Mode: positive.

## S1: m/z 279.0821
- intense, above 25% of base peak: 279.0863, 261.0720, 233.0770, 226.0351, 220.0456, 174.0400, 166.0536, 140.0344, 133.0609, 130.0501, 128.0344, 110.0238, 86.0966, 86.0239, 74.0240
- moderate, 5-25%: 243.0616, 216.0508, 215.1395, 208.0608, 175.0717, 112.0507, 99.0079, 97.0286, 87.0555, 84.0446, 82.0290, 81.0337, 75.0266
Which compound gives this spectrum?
Likely formula C9H14N2O8 ([M+H]+, ion C9H15N2O8+). It comes off at 1.8 min.
Annotated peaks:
261.0720 C9H13N2O7+ (loss of H2O)
243.0616 C9H11N2O6+ (loss of 2 H2O)
233.0770 C8H13N2O6+ (loss of CH2O2)
226.0351 C9H8NO6+ (loss of 2 H2O + NH3)
220.0456 C7H10NO7+ (loss of C2H5NO)
216.0508 C8H10NO6+ (loss of CH5NO2)
175.0717 C6H11N2O4+ (loss of C3H4O4)
174.0400 C6H8NO5+ (loss of C3H7NO3)
140.0344 C6H6NO3+ (loss of C3H9NO5)
133.0609 C4H9N2O3+ (loss of C5H6O5)
130.0501 C5H8NO3+ (loss of C4H7NO5)
128.0344 C5H6NO3+ (loss of C4H9NO5)
110.0238 C5H4NO2+ (loss of C4H11NO6)
99.0079 C4H3O3+ (loss of C5H12N2O5)
97.0286 C5H5O2+ (loss of C4H10N2O6)
87.0555 C3H7N2O+ (loss of C6H8O7)
86.0966 C5H12N+ (loss of C4H3NO8)
86.0239 C3H4NO2+ (loss of C6H11NO6)
84.0446 C4H6NO+ (loss of C5H9NO7)
82.0290 C4H4NO+ (loss of C5H11NO7)
81.0337 C5H5O+ (loss of C4H10N2O7)
74.0240 C2H4NO2+
Candidates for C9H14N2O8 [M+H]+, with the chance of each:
NC(=O)CC(NC(C(=O)O)C(O)CC(=O)O)C(=O)O (in silico) (0.13)
other (0.87)

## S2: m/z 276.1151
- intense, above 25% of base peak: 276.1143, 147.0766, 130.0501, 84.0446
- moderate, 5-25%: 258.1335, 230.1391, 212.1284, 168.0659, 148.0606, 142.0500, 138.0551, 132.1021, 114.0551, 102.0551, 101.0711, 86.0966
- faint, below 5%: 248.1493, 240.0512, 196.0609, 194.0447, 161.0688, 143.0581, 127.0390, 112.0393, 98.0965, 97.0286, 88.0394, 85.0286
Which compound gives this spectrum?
Small ions: 147.0766 C5H11N2O3+, 102.0551 C4H8NO2+, 101.0711 C4H9N2O+, 86.0966 C5H12N+, 84.0446 C4H6NO+. Possible markers: 86.0966 (leucine or isoleucine immonium), 84.0446 (glutamate or glutamine fragment). Formula: undetermined. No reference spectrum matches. It comes off at 1.8 min.

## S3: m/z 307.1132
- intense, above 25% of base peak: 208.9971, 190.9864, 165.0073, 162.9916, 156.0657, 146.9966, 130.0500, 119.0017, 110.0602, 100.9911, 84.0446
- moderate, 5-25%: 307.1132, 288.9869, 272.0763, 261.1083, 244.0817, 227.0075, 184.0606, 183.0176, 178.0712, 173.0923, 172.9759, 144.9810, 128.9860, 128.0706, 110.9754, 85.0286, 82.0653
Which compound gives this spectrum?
Precursor loses H2O + NH3 to 272.0763. Small ions: 173.0923 C7H13N2O3+, 156.0657 C7H10NO3+, 130.0500 C5H8NO3+, 128.0706 C6H10NO2+, 110.0602 C6H8NO+, 85.0286 C4H5O2+, 84.0446 C4H6NO+, 82.0653 C5H8N+. Possible markers: 84.0446 (glutamate or glutamine fragment). Formula: undetermined. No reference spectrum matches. It comes off at 2.3 min.

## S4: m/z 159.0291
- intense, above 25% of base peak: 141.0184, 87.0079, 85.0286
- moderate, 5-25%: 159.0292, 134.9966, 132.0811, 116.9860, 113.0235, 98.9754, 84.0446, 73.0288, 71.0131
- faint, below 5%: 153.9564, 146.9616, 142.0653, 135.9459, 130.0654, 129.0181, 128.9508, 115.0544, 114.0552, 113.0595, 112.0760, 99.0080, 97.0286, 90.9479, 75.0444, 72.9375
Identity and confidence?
Likely formula C6H6O5 ([M+H]+, ion C6H7O5+). It comes off at 2.6 min.
Annotated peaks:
159.0292 precursor
141.0184 C6H5O4+ (loss of H2O)
113.0235 C5H5O3+ (loss of CH2O2)
99.0080 C4H3O3+ (loss of C2H4O2)
97.0286 C5H5O2+ (loss of CH2O3)
87.0079 C3H3O3+ (loss of C3H4O2)
85.0286 C4H5O2+ (loss of C2H2O3)
75.0444 C3H7O2+ (loss of C3O3)
73.0288 C3H5O2+ (loss of C3H2O3)
71.0131 C3H3O2+ (loss of C3H4O3)
Candidates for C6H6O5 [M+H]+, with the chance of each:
O=c1cc(O)oc(CO)c1O (in silico) (0.12)
2-(hydroxymethyl)oxane-3,4,5-trione, O=C1COC(CO)C(=O)C1=O (0.07)
other (0.81)

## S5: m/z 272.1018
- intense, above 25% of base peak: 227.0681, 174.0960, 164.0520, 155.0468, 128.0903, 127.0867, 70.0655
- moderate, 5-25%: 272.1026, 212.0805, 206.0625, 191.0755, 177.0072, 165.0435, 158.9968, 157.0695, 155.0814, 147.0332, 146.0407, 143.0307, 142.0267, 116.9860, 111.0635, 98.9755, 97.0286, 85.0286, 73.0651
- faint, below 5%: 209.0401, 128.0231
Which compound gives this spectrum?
Small ions: 127.0867 C6H11N2O+, 97.0286 C5H5O2+, 85.0286 C4H5O2+, 73.0651 C4H9O+, 70.0655 C4H8N+. Possible markers: 70.0655 (proline immonium). Formula: undetermined. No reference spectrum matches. It comes off at 3.1 min.

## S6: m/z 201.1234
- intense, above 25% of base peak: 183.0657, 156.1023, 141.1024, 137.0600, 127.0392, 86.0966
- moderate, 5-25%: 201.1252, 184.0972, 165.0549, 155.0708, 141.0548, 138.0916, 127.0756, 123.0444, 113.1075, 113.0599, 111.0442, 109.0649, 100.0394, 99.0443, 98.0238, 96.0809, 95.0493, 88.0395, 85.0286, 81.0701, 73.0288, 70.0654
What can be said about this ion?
Best ion formula, uncertain: C9H17N2O3+. The call may need more than this one scan. It comes off at 4.7 min.
Annotated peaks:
201.1252 precursor
184.0972 C9H14NO3+ (loss of NH3)
156.1023 C8H14NO2+ (loss of CH3NO)
155.0708 C8H11O3+ (loss of CH6N2)
141.1024 C7H13N2O+ (loss of C2H4O2)
141.0548 C7H9O3+ (loss of C2H8N2)
138.0916 C8H12NO+ (loss of CH5NO2)
137.0600 C8H9O2+ (loss of CH8N2O)
127.0756 C7H11O2+ (loss of C2H6N2O)
127.0392 C6H7O3+ (loss of C3H10N2)
123.0444 C7H7O2+ (loss of C2H10N2O)
113.1075 C6H13N2+ (loss of C3H4O3)
113.0599 C6H9O2+ (loss of C3H8N2O)
111.0442 C6H7O2+ (loss of C3H10N2O)
109.0649 C7H9O+ (loss of C2H8N2O2)
100.0394 C4H6NO2+ (loss of C5H11NO)
99.0443 C5H7O2+ (loss of C4H10N2O)
98.0238 C4H4NO2+ (loss of C5H13NO)
96.0809 C6H10N+ (loss of C3H7NO3)
95.0493 C6H7O+ (loss of C3H10N2O2)
88.0395 C3H6NO2+ (loss of C6H11NO)
86.0966 C5H12N+ (loss of C4H5NO3)
85.0286 C4H5O2+ (loss of C5H12N2O)
81.0701 C6H9+ (loss of C3H8N2O3)
73.0288 C3H5O2+ (loss of C6H12N2O)
70.0654 C4H8N+ (loss of C5H9NO3)
Candidates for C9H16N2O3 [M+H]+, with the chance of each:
CC(C)CC1N=C(O)C(CO)N=C1O (0.13)
other (0.87)

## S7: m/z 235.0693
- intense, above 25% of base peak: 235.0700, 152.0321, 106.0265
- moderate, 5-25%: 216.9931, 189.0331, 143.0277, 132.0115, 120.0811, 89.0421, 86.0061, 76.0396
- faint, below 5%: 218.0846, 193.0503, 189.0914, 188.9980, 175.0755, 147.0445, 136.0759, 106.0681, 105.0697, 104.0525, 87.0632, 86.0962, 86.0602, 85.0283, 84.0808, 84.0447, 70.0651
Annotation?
Likely formula C9H12N2O4 ([M+Na]+, ion C9H12N2NaO4+). It comes off at 4.9 min.
Annotated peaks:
235.0700 precursor
152.0321 C5H7NNaO3+ (loss of C4H5NO)
147.0445 C9H7O2+ (loss of H5N2NaO2)
120.0811 C8H10N+ (loss of CH2NNaO4)
106.0265 C4H5NNaO+ (loss of C5H7NO3)
86.0602 C4H8NO+ (loss of C5H4NNaO3)
76.0396 C2H6NO2+ (loss of C7H6NNaO2)

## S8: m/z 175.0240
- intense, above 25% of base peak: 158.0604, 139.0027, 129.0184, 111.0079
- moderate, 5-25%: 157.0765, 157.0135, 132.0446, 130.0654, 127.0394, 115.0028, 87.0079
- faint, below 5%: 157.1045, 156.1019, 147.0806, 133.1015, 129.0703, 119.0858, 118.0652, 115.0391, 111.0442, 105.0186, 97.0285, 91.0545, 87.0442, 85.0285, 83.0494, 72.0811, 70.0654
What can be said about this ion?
[M+H-H2O]+ of C6H8O7; best candidate, uncertain: Citric acid, O=C(O)CC(O)(CC(=O)O)C(=O)O. It comes off at 5.1 min.
Annotated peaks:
157.0135 C6H5O5+ (loss of H2O)
129.0184 C5H5O4+ (loss of CH2O2)
115.0028 C4H3O4+ (loss of C2H4O2)
111.0079 C5H3O3+ (loss of CH2O2 + H2O)
87.0079 C3H3O3+ (loss of C3H4O3)
Candidates, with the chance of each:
Citric acid, O=C(O)CC(O)(CC(=O)O)C(=O)O as [M+H-H2O]+ (0.65)
Aconitic acid, O=C(O)C=C(CC(=O)O)C(=O)O as [M+H]+ (0.08)
other (0.27)

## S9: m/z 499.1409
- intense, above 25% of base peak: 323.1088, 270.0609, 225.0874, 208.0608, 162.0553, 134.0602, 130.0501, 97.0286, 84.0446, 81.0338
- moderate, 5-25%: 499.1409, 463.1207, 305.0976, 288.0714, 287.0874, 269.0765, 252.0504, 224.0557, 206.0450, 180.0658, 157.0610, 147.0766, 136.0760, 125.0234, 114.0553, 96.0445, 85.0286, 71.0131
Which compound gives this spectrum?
Likely formula C17H26N2O15 ([M+H]+, ion C17H27N2O15+). It comes off at 5.2 min.
Annotated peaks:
499.1409 precursor
463.1207 C17H23N2O13+ (loss of 2 H2O)
323.1088 C11H19N2O9+ (loss of C6H8O6)
305.0976 C11H17N2O8+ (loss of C6H10O7)
288.0714 C11H14NO8+
287.0874 C11H15N2O7+
270.0609 C11H12NO7+
269.0765 C11H13N2O6+
252.0504 C11H10NO6+
225.0874 C10H13N2O4+
224.0557 C10H10NO5+
208.0608 C10H10NO4+
206.0450 C10H8NO4+
180.0658 C9H10NO3+
162.0553 C9H8NO2+
157.0610 C6H9N2O3+
147.0766 C5H11N2O3+
136.0760 C8H10NO+
134.0602 C8H8NO+
130.0501 C5H8NO3+
125.0234 C6H5O3+
114.0553 C5H8NO2+
97.0286 C5H5O2+
96.0445 C5H6NO+
85.0286 C4H5O2+
84.0446 C4H6NO+
81.0338 C5H5O+
71.0131 C3H3O2+

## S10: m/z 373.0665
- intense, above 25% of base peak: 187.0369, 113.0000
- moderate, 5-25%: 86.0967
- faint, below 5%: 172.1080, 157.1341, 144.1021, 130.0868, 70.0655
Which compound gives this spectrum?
Best ion formula, uncertain: C8H23O12P2+. Another ion of the same compound would help confirm this. It comes off at 5.2 min.
Annotated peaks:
187.0369 C4H12O6P+ (loss of C4H11O6P)
113.0000 CH6O4P+

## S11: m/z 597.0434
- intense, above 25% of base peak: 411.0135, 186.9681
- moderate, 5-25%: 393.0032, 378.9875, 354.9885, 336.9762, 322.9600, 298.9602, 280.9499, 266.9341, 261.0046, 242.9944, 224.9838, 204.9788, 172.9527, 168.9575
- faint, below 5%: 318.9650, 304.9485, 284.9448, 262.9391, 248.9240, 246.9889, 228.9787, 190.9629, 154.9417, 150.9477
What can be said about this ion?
Reads as inorganic or metal-containing ion. It comes off at 5.2 min.

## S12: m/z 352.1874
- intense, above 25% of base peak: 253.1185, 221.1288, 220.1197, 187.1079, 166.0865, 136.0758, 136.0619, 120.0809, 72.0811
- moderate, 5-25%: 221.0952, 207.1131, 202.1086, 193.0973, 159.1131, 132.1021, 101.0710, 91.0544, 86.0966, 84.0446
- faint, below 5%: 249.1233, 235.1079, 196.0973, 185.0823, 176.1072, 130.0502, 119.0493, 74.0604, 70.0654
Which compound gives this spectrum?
Likely formula C17H25N3O5 ([M+H]+, ion C17H26N3O5+). It comes off at 7.9 min.
Annotated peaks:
253.1185 C12H17N2O4+ (loss of C5H9NO)
235.1079 C12H15N2O3+ (loss of C5H11NO2)
221.1288 C12H17N2O2+ (loss of C5H9NO3)
207.1131 C11H15N2O2+ (loss of C6H11NO3)
202.1086 C9H16NO4+ (loss of C8H10N2O)
193.0973 C10H13N2O2+ (loss of C7H13NO3)
187.1079 C8H15N2O3+ (loss of C9H11NO2)
176.1072 C11H14NO+ (loss of C6H12N2O4)
166.0865 C9H12NO2+ (loss of C8H14N2O3)
159.1131 C7H15N2O2+ (loss of C10H11NO3)
136.0758 C8H10NO+
132.1021 C6H14NO2+
120.0809 C8H10N+
119.0493 C8H7O+
101.0710 C4H9N2O+
91.0544 C7H7+
86.0966 C5H12N+
84.0446 C4H6NO+
72.0811 C4H10N+
70.0654 C4H8N+

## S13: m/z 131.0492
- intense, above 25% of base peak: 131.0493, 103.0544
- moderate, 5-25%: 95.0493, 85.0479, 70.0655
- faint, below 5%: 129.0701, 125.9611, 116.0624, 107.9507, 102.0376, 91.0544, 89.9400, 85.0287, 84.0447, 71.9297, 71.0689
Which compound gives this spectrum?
The ion is C9H7O+. This scan alone may not settle the call. It comes off at 8.0 min.
Annotated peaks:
131.0493 precursor
103.0544 C8H7+ (loss of CO)
Candidates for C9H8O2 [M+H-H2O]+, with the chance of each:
Cinnamic acid, O=C(O)C=Cc1ccccc1 (0.30)
other (0.70)

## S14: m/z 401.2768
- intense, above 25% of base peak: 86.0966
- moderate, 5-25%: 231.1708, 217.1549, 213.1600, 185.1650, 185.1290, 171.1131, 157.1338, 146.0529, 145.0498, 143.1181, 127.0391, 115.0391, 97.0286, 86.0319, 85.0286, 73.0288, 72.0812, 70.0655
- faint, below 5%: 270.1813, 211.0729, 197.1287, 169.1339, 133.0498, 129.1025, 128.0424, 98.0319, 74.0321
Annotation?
Likely formula C19H36N4O5 ([M+H]+, ion C19H37N4O5+). This scan alone may not settle the call. It comes off at 8.2 min.
Annotated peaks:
231.1708 C11H23N2O3+ (loss of C8H14N2O2)
217.1549 C10H21N2O3+ (loss of C9H16N2O2)
213.1600 C11H21N2O2+ (loss of C8H16N2O3)
185.1650 C10H21N2O+
185.1290 C9H17N2O2+
171.1131 C8H15N2O2+
169.1339 C9H17N2O+
157.1338 C8H17N2O+
145.0498 C6H9O4+
143.1181 C7H15N2O+
133.0498 C5H9O4+
127.0391 C6H7O3+
115.0391 C5H7O3+
97.0286 C5H5O2+
86.0966 C5H12N+
85.0286 C4H5O2+
73.0288 C3H5O2+
72.0812 C4H10N+
70.0655 C4H8N+

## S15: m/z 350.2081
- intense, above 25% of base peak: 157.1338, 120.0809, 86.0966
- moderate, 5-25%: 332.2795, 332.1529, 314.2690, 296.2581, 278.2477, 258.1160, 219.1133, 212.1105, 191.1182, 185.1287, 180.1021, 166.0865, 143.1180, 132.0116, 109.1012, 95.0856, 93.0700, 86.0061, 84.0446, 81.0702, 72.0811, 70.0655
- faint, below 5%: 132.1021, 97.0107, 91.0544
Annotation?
[M+H]+ of C18H27N3O4; a weak lead is Ala-Leu-Phe, CC(C)CC(NC(=O)C(C)N)C(=O)NC(Cc1ccccc1)C(=O)O or something close to it. Class: Polypeptides. It comes off at 8.3 min.
Annotated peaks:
219.1133 C12H15N2O2+ (loss of C6H13NO2)
191.1182 C11H15N2O+ (loss of C7H13NO3)
185.1287 C9H17N2O2+ (loss of C9H11NO2)
180.1021 C10H14NO2+ (loss of C8H14N2O2)
166.0865 C9H12NO2+ (loss of C9H16N2O2)
157.1338 C8H17N2O+ (loss of C10H11NO3)
143.1180 C7H15N2O+
120.0809 C8H10N+
109.1012 C8H13+
95.0856 C7H11+
93.0700 C7H9+
91.0544 C7H7+
86.0966 C5H12N+
84.0446 C4H6NO+
81.0702 C6H9+
72.0811 C4H10N+
70.0655 C4H8N+
Candidates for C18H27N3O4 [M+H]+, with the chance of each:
Ala-Leu-Phe, CC(C)CC(NC(=O)C(C)N)C(=O)NC(Cc1ccccc1)C(=O)O (0.07)
Leu-Ala-Phe, CC(C)CC(N)C(=O)NC(C)C(=O)NC(Cc1ccccc1)C(=O)O (0.06)
Ala-Phe-Leu, CC(C)CC(NC(=O)C(Cc1ccccc1)NC(=O)C(C)N)C(=O)O (0.05)
Ala-Ile-Phe, CCC(C)C(NC(=O)C(C)N)C(=O)NC(Cc1ccccc1)C(=O)O (0.03)
other (0.79)

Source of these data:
Sample origin: Solanum lycopersicum
Instrument: Q Exactive
Sample: method: Scherzo column, positive ESI, Q Exactive; material: Mesocarp; extract: methanol-water (1:1)
Title: Tomato Endophyte Positive Mode
Repository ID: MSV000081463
